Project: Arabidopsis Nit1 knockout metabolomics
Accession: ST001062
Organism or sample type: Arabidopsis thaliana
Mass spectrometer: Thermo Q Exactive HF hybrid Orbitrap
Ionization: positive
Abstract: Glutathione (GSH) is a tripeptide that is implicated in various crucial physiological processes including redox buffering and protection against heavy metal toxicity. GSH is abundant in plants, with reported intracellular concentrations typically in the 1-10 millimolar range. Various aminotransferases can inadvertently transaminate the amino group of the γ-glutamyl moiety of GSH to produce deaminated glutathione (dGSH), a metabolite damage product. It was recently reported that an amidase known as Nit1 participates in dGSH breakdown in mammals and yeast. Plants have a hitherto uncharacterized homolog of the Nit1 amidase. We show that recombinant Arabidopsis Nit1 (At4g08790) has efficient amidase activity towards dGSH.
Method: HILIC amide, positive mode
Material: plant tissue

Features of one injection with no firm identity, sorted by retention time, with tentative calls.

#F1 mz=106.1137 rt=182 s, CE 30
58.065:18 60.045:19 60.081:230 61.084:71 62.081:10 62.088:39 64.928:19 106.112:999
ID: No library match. No confident formula.

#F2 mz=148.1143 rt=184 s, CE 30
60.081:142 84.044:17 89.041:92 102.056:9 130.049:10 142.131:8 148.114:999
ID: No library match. No confident formula. Neutral losses: C3H9N to 89.041. Small ions: 60.081 C3H10N+.

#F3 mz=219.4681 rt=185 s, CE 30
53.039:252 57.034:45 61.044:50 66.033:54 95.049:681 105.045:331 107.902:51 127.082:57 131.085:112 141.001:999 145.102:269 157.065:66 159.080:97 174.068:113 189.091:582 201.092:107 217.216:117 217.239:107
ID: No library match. No confident formula.

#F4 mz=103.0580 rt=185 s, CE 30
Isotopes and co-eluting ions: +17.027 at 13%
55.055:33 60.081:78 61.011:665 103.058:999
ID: Best ion formula, uncertain: C5H11S+.
Assigned peaks: 55.055 C4H7+ (CH4S lost); 61.011 C2H5S+ (C3H6 lost); 103.058 precursor

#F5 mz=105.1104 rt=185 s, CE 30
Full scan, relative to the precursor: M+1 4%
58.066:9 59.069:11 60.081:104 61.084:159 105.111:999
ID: Composition C5H14NO+; not identified further. The selected precursor is its M+1 isotope peak.

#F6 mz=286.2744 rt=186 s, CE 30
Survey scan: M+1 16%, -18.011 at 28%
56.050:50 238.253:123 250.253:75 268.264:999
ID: Ion C17H36NO2+, likely [M+H]+ of C17H35NO2; structure open. Class: Organooxygen compounds.
Assigned peaks: 56.050 C3H6N+; 238.253 C16H32N+ (CH4O2 lost); 250.253 C17H32N+ (2 H2O lost); 268.264 C17H34NO+ (H2O lost)

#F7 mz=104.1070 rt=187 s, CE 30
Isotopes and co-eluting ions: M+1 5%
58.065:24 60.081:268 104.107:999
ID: C5H14NO, seen as [M]+; assigned to Choline, C[N+](C)(C)CCO. Class: Organonitrogen compounds.
Assigned peaks: 58.065 C3H8N+ dimethyliminium; 60.081 C3H10N+ protonated trimethylamine; 104.107 precursor
Ranked candidates for C5H14NO [M]+: Choline, C[N+](C)(C)CCO (0.93); none of these (0.07)

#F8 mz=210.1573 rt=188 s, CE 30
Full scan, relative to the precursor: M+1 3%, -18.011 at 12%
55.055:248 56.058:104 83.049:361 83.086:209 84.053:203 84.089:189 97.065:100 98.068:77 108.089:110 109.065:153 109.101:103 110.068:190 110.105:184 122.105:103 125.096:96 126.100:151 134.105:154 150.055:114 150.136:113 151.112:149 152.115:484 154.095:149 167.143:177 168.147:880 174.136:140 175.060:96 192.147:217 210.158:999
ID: Composition C13H21O2+; not identified further. The selected precursor is its M+1 isotope peak.
